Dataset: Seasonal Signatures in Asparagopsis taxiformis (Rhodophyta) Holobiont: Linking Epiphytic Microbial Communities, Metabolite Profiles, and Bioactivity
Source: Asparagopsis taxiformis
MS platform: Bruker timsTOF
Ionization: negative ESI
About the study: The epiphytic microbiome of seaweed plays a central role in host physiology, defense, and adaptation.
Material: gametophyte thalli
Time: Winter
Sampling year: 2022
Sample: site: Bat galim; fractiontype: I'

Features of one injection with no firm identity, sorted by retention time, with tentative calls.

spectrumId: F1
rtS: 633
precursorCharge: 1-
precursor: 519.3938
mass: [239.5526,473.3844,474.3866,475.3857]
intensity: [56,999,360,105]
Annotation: Best ion formula, uncertain: C28H55O8-. Confidence 0.72.
Assigned peaks: 473.3844 C27H53O6- (CH2O2 lost)

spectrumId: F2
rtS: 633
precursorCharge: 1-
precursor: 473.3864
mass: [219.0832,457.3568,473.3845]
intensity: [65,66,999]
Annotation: Best ion formula, uncertain: C27H53O6-. This scan alone may not settle the call.

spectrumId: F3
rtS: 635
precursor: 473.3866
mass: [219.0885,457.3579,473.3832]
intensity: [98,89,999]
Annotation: Best ion formula, uncertain: C27H53O6-. This scan alone may not settle the call. Confidence 0.82.
Assigned peaks: 219.0885 C9H15O6-; 473.3832 precursor

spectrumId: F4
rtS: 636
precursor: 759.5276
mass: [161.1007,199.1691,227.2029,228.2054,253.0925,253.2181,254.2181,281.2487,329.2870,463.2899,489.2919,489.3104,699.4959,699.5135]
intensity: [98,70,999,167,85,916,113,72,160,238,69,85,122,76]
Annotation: Best ion formula, uncertain: C41H75O12-.

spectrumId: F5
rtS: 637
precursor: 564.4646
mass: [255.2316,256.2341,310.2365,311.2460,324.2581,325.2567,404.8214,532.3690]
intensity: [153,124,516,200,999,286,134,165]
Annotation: Best ion formula, uncertain: C34H62NO5-. This scan alone may not settle the call. Much of the strong signal is not assigned to this ion.

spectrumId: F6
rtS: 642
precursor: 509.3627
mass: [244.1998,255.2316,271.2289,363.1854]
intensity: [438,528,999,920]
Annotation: Best ion formula, uncertain: C33H49O4-. This scan alone may not settle the call.

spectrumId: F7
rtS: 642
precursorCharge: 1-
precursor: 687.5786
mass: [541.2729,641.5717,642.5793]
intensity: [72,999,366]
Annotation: Best ion formula, uncertain: C40H79O8-. Confidence 0.80.
Assigned peaks: 641.5717 C39H77O6- (CH2O2 lost)

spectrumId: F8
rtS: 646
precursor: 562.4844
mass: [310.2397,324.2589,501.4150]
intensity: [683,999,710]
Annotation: Best ion formula, uncertain: C35H64NO4-. This scan alone may not settle the call.

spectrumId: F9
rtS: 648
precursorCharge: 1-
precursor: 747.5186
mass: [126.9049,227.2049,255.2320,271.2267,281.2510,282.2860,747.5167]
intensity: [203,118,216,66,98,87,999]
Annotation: Best ion formula, uncertain: C40H76O10P-. This scan alone may not settle the call.

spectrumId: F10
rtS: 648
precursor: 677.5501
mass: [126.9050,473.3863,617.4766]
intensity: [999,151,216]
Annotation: Best ion formula, uncertain: C39H78ClO6-. This ion alone may not settle the call. Much of the strong signal is not assigned to this ion.

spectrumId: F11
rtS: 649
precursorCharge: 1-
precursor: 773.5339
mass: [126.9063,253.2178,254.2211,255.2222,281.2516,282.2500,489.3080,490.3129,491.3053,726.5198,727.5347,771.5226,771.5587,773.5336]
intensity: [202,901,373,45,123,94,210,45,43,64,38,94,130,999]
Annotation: Ion C42H78O10P-, likely [M-H]- of C42H79O10P; structure open.

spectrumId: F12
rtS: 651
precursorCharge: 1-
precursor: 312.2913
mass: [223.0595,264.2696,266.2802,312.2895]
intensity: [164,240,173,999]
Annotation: Ion C19H38NO2-, likely [M-H]- of C19H39NO2; structure open.

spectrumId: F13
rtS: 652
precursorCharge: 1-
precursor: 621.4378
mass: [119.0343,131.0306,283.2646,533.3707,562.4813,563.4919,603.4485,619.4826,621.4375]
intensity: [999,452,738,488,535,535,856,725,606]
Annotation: Best ion formula, uncertain: C36H61O8-. Much of the strong signal is not assigned to this ion.

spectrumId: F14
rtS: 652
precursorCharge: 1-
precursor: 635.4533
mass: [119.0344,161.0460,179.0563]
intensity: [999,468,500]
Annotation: Daucosterol, CCC(CCC(C)C1CCC2C3CC=C4CC(OC5OC(CO)C(O)C(O)C5O)CCC4(C)C3CCC12C)C(C)C or a close isomer (C35H60O6, [M+CH3COO]-). Class: Steroids and steroid derivatives. Confidence 0.93.
Possible structures for C35H60O6 [M+CH3COO]- (probability): Daucosterol, CCC(CCC(C)C1CCC2C3CC=C4CC(OC5OC(CO)C(O)C(O)C5O)CCC4(C)C3CCC12C)C(C)C: 43%; CCC(CCC(C)C1CCC2C3CC=C4CC(OC5OC(CO)C(O)C(O)C5O)CCC4(C)C3CC(C)C12)C(C)C: 5%; CCC(CCC(C)C1CCC2C1CCC1C3(C)CCC(OC4OC(CO)C(O)C(O)C4O)CC3=CCC21C)C(C)C: 4%; other: 48%
Assigned peaks: 119.0344 C4H7O4-; 161.0460 C6H9O5-; 179.0563 C6H11O6-

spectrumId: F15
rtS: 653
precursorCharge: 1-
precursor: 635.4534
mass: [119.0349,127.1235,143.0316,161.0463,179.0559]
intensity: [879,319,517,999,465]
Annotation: Likely Daucosterol, CCC(CCC(C)C1CCC2C3CC=C4CC(OC5OC(CO)C(O)C(O)C5O)CCC4(C)C3CCC12C)C(C)C or a close isomer (C35H60O6, [M+CH3COO]-). Confidence 0.90.
Possible structures for C35H60O6 [M+CH3COO]- (probability): Daucosterol, CCC(CCC(C)C1CCC2C3CC=C4CC(OC5OC(CO)C(O)C(O)C5O)CCC4(C)C3CCC12C)C(C)C: 42%; CCC(CCC(C)C1CCC2C3CC=C4CC(OC5OC(CO)C(O)C(O)C5O)CCC4(C)C3CC(C)C12)C(C)C: 5%; CCC(CCC(C)C1CCC2C1CCC1C3(C)CCC(OC4OC(CO)C(O)C(O)C4O)CC3=CCC21C)C(C)C: 4%; other: 49%
Assigned peaks: 119.0349 C4H7O4-; 161.0463 C6H9O5-; 179.0559 C6H11O6-

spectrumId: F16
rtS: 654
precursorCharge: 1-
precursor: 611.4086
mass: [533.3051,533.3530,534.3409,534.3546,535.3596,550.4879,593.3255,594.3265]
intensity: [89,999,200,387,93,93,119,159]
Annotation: Best ion formula, uncertain: C35H60ClO6-. This ion alone may not settle the call. Much of the strong signal is not assigned to this ion.

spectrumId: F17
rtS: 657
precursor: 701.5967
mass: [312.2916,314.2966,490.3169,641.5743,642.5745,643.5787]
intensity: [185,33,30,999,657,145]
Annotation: Tentative formulas, best first: C40H82N2O5P- 0.22. Precursor loses C2H4O2 to 641.5743.

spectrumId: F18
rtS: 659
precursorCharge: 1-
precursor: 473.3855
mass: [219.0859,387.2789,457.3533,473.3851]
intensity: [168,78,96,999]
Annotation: Best ion formula, uncertain: C27H53O6-. This ion alone may not settle the call.

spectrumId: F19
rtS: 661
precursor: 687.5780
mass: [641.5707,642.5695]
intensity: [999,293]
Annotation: Best ion formula, uncertain: C40H79O8-. This scan alone may not settle the call. Confidence 0.74.
Assigned peaks: 641.5707 C39H77O6- (CH2O2 lost)

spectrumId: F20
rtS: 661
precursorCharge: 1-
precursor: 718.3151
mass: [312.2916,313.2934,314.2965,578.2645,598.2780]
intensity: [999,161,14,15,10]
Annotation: Tentative formulas, best first: C40H46F2N3O5S- 0.16; C43H45FN3O4S- 0.11.

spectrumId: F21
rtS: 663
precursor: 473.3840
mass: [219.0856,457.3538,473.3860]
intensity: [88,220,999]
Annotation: Best ion formula, uncertain: C27H53O6-. This ion alone may not settle the call. Confidence 0.60.
Assigned peaks: 457.3538 C26H49O6- (CH4 lost); 473.3860 precursor

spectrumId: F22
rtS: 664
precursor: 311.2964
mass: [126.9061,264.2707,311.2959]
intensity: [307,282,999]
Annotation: Best ion formula, uncertain: C20H39O2-. This scan alone may not settle the call.

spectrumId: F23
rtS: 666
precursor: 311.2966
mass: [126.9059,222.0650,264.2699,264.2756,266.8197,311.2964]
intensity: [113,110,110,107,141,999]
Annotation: Best ion formula, uncertain: C20H39O2-.

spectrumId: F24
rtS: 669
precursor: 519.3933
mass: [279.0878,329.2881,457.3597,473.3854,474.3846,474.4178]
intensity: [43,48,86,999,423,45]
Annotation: Best ion formula, uncertain: C28H55O8-. This scan alone may not settle the call. Confidence 0.79.
Assigned peaks: 473.3854 C27H53O6- (CH2O2 lost)

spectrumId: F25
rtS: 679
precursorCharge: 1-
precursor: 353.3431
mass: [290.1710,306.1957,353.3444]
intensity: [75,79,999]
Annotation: The ion is C23H45O2-. This scan alone may not settle the call.

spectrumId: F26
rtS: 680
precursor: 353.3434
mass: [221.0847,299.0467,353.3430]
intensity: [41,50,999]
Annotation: The ion is C23H45O2-. This scan alone may not settle the call.

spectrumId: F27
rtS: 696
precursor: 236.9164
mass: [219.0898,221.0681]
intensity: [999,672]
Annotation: Reads as inorganic or metal-containing ion. This scan alone may not settle the call. Confidence 0.78.

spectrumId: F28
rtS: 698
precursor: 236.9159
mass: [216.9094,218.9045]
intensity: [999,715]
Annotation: Reads as inorganic or metal-containing ion. This scan alone may not settle the call. Confidence 0.78.

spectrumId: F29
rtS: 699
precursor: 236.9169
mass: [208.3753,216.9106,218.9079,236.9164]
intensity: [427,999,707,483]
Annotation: Reads as inorganic or metal-containing ion. This scan alone may not settle the call. Confidence 0.77.
